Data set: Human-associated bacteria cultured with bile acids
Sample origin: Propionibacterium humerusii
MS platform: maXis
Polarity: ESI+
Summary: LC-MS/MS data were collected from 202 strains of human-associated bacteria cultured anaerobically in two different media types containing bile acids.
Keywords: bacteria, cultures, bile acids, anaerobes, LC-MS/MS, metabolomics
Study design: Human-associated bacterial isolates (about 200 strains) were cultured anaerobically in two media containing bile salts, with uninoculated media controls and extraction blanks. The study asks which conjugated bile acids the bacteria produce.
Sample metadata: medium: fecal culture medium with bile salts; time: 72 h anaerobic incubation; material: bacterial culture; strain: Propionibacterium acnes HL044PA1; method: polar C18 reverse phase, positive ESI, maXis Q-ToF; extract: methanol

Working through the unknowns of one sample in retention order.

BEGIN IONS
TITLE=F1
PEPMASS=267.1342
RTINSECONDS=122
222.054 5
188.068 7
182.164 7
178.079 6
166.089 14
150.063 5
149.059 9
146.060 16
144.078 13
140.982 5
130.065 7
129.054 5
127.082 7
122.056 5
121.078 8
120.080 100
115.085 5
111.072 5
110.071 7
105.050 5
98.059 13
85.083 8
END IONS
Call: Best ion formula, uncertain: C13H19N2O4+. Likely class: Carboxylic acids and derivatives.
Fragment ions: 120.080 = C8H10N+; 129.054 = C6H9O3+; 130.065 = C9H8N+; 146.060 = C9H8NO+; 149.059 = C9H9O2+

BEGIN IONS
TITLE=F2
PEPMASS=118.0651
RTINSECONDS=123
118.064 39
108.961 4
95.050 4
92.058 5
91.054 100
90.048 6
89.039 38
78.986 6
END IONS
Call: Composition C8H8N+; not identified further. A better scan would help confirm this.
Fragment ions: 89.039 = C7H5+ (loss of CH3N); 91.054 = C7H7+ (loss of HCN)

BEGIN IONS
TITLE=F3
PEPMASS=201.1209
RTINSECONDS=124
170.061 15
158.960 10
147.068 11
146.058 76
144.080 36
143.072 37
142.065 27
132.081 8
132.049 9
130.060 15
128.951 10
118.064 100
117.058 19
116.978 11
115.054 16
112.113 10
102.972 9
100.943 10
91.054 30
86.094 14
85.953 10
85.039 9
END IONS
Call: Small ions: 85.039 C3H5N2O+.

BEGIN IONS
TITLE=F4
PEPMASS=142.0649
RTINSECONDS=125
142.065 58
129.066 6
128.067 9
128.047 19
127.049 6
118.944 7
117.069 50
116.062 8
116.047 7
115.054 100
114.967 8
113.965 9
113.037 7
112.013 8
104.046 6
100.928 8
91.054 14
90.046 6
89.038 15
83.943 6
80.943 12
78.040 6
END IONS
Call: Best ion formula, uncertain: C10H8N+. A better scan would help confirm this.
Fragment ions: 89.038 = C7H5+ (loss of C3H3N); 115.054 = C9H7+ (loss of HCN); 142.065 = C10H8N+ (precursor)

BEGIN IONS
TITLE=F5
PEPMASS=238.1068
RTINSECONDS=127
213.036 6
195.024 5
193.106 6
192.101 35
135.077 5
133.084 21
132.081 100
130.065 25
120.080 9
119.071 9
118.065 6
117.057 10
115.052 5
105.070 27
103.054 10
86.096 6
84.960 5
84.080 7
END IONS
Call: [M+H]+ of C12H15NO4; a weak lead is 2-[(2-methoxyacetyl)amino]-3-phenylpropanoic acid, COCC(=O)NC(Cc1ccccc1)C(=O)O or something close to it.
Fragment ions: 84.080 = C5H10N+; 86.096 = C5H12N+; 103.054 = C8H7+; 105.070 = C8H9+; 117.057 = C8H7N+•; 118.065 = C8H8N+; 119.071 = C5H11O3+; 130.065 = C9H8N+; 132.081 = C9H10N+
Possible structures for C12H15NO4 [M+H]+ (probability): 2-[(2-methoxyacetyl)amino]-3-phenylpropanoic acid, COCC(=O)NC(Cc1ccccc1)C(=O)O 34%; N-lactoyl-phenylalanine, CC(O)C(=O)NC(Cc1ccccc1)C(=O)O 5%; not listed 61%

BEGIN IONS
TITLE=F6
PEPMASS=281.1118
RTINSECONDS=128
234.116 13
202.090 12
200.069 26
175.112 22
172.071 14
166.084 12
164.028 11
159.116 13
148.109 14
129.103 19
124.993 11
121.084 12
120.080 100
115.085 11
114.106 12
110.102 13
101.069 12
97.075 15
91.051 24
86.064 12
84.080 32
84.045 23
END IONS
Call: Composition C13H17N2O5+; not identified further. A better scan would help confirm this.

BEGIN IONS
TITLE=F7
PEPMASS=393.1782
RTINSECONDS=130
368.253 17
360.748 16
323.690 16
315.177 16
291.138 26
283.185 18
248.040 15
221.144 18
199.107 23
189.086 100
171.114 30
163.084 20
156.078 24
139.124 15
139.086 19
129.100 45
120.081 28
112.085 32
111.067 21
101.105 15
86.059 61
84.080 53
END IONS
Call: Best ion formula, uncertain: C18H25N4O6+. A better scan would help confirm this.

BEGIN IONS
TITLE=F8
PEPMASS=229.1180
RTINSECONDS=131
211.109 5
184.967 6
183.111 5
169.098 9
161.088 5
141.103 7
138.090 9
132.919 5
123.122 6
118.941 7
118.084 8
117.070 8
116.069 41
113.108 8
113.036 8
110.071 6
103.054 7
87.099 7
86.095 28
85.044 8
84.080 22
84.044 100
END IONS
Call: Composition C10H17N2O4+; not identified further. A better scan would help confirm this.
Fragment ions: 84.044 = C4H6NO+; 103.054 = C8H7+; 113.108 = C6H13N2+; 138.090 = C8H12NO+ (loss of C2H5NO3); 141.103 = C7H13N2O+ (loss of C3H4O3); 169.098 = C8H13N2O2+ (loss of C2H4O2); 211.109 = C10H15N2O3+ (loss of H2O)
Possible structures for C10H16N2O4 [M+H]+ (probability): 3-(3,6-dioxo-5-propan-2-ylpiperazin-2-yl)propanoic acid, CC(C)C1NC(=O)C(CCC(=O)O)NC1=O 17%; Pyroglutamylvaline, CC(C)C(NC(=O)C1CCC(=O)N1)C(=O)O 12%; not listed 71%

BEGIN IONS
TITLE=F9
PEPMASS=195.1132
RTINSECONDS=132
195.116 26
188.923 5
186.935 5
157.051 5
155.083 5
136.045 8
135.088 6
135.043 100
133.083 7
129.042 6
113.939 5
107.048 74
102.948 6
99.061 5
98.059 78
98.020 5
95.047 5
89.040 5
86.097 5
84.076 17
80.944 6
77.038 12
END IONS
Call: Composition C10H15N2O2+; not identified further. A better scan would help confirm this.
Fragment ions: 77.038 = C6H5+; 86.097 = C5H12N+; 107.048 = C7H7O+ (loss of C3H8N2O); 135.043 = C8H7O2+ (loss of C2H8N2)

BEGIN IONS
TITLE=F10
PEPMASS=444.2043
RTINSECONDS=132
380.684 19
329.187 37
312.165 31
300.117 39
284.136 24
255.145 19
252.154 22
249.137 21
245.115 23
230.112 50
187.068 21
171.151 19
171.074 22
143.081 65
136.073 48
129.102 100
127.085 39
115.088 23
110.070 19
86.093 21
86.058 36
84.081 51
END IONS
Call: Small ions: 143.081 C6H11N2O2+, 84.081 C5H10N+. Possible markers: 84.081 (lysine or pipecolate immonium).

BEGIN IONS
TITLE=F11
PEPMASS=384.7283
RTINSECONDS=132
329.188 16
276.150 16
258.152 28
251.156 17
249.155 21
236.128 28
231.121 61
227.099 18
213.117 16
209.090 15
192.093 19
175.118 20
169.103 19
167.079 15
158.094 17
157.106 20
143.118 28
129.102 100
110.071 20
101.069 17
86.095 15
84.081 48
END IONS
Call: Small ions: 143.118 C7H15N2O+, 84.081 C5H10N+. Possible markers: 84.081 (lysine or pipecolate immonium).

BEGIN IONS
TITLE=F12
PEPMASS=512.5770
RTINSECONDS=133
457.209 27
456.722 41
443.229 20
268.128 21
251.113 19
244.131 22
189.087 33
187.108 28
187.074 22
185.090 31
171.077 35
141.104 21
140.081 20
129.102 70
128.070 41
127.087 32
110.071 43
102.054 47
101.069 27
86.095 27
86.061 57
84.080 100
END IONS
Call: Small ions: 127.087 C6H11N2O+, 110.071 C5H8N3+, 86.061 C4H8NO+, 84.080 C5H10N+. Possible markers: 110.071 (histidine immonium), 84.080 (lysine or pipecolate immonium).

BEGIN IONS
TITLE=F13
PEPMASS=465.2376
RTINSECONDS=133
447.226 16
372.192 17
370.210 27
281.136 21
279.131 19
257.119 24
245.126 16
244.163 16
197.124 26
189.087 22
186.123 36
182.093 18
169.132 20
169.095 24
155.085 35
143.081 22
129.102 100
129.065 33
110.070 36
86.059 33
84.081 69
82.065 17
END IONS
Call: Mass differences fit H2O to 447.226. Small ions: 155.085 C12H11+, 143.081 C6H11N2O2+, 129.065 C5H9N2O2+, 86.059 C4H8NO+, 84.081 C5H10N+, 82.065 C5H8N+. Possible markers: 84.081 (lysine or pipecolate immonium).

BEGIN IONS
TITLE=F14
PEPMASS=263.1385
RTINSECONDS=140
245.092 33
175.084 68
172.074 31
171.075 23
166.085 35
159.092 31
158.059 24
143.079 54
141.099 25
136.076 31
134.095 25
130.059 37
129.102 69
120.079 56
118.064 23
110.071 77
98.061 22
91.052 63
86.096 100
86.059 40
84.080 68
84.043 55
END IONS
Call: Composition C14H19N2O3+; not identified further. A better scan would help confirm this.

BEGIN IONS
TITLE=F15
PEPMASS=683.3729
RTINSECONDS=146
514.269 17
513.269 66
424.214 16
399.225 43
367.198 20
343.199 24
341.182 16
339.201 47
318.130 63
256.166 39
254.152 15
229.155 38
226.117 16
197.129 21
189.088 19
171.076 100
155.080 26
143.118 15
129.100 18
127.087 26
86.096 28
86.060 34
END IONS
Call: Small ions: 171.076 C7H11N2O3+, 86.096 C5H12N+, 86.060 C4H8NO+. Possible markers: 86.096 (leucine or isoleucine immonium).

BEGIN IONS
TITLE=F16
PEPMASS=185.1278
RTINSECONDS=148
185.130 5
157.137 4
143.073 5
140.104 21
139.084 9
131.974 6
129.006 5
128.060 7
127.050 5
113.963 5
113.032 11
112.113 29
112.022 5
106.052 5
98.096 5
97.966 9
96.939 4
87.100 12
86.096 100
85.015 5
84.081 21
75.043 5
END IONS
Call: Best ion formula, uncertain: C9H17N2O2+.
Fragment ions: 84.081 = C5H10N+; 86.096 = C5H12N+ (loss of C4H5NO2); 98.096 = C6H12N+ (loss of C3H5NO2); 112.113 = C7H14N+ (loss of C2H3NO2); 127.050 = C5H7N2O2+ (loss of C4H10); 185.130 = C9H17N2O2+ (precursor)

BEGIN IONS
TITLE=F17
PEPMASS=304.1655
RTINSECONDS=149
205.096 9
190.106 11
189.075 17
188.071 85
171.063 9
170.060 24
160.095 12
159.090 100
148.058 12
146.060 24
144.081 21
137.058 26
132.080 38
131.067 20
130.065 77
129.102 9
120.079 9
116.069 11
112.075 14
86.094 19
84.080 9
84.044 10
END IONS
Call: Ion C16H22N3O3+, likely [M+H]+ of C16H21N3O3; structure open.
Fragment ions: 84.044 = C4H6NO+; 84.080 = C5H10N+; 112.075 = C6H10NO+; 129.102 = C6H13N2O+; 130.065 = C9H8N+; 132.080 = C9H10N+; 137.058 = C6H7N3O+•; 144.081 = C10H10N+; 146.060 = C9H8NO+; 170.060 = C11H8NO+; 188.071 = C11H10NO2+; 205.096 = C11H13N2O2+ (loss of C5H9NO)
Possible structures for C16H21N3O3 [M+H]+ (probability): Val-trp, CC(C)C(N)C(=O)NC(Cc1c[nH]c2ccccc12)C(=O)O 14%; tryptophylvaline, CC(C)C(NC(=O)C(N)Cc1c[nH]c2ccccc12)C(=O)O 10%; not listed 76%

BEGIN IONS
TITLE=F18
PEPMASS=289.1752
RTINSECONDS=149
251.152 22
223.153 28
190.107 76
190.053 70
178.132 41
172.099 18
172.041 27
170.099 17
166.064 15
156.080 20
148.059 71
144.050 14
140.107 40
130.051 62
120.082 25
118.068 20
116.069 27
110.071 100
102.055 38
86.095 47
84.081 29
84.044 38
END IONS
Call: Composition C13H25N2O5+; not identified further. A better scan would help confirm this.

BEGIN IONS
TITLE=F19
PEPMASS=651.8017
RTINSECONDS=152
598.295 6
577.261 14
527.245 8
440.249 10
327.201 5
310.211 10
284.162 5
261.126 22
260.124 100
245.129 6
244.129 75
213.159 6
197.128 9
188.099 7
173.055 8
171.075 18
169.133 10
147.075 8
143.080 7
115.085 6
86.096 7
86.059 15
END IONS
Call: Small ions: 173.055 C6H9N2O4+, 86.096 C5H12N+, 86.059 C4H8NO+.

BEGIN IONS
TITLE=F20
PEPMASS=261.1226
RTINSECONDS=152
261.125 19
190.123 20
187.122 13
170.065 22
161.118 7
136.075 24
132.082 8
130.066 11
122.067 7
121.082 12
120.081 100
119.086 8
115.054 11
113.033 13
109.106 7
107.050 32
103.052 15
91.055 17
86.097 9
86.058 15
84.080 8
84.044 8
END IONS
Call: Ion C14H17N2O3+, likely [M+H]+ of C14H16N2O3; structure open.
Fragment ions: 84.044 = C4H6NO+; 84.080 = C5H10N+; 86.097 = C5H12N+; 107.050 = C7H7O+; 115.054 = C9H7+; 119.086 = C9H11+; 120.081 = C8H10N+; 130.066 = C9H8N+; 136.075 = C8H10NO+; 187.122 = C12H15N2+ (loss of C2H2O3); 190.123 = C12H16NO+ (loss of C2HNO2); 261.125 = C14H17N2O3+ (precursor)

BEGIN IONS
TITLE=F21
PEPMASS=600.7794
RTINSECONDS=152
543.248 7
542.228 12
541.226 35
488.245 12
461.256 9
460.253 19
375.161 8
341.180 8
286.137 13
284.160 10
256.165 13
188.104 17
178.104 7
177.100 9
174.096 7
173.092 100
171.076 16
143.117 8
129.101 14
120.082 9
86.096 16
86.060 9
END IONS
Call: Small ions: 173.092 C7H13N2O3+, 171.076 C7H11N2O3+, 120.082 C8H10N+, 86.096 C5H12N+, 86.060 C4H8NO+. Possible markers: 86.096 (leucine or isoleucine immonium).

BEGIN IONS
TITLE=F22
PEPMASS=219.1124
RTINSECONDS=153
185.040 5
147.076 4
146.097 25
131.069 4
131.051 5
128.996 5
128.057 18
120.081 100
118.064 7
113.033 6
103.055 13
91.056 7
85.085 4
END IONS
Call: Ion C12H15N2O2+, likely [M+H]+ of C12H14N2O2; structure open. Likely class: Carboxylic acids and derivatives. A better scan would help confirm this.
Fragment ions: 103.055 = C8H7+; 120.081 = C8H10N+ (loss of C4H5NO2); 146.097 = C10H12N+ (loss of C2H3NO2)
Possible structures for C12H14N2O2 [M+H]+ (probability): Cyclo(L-Phe-Ala), CC1NC(=O)C(Cc2ccccc2)NC1=O 47%; not listed 53%
